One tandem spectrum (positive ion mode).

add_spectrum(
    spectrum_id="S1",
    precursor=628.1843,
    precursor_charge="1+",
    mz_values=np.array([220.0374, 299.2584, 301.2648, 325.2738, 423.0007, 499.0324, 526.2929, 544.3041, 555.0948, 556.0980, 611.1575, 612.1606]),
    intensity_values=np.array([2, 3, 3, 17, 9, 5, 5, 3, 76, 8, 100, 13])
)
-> Mass differences fit NH3 to 611.1575. Candidate ion formulas, none certain: C23H38N3O13S2+, score 0.30; C20H39NO19P+, score 0.12. RT = 418 s

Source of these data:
Instrument: Q Exactive
Preparation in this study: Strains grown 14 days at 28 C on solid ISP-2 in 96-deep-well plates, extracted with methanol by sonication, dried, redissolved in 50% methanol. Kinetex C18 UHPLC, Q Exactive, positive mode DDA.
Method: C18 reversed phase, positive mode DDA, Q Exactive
Run type: pooled QC
Dataset: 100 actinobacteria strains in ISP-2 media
Tags: Streptomyces, Natural Products, Actinobacteria
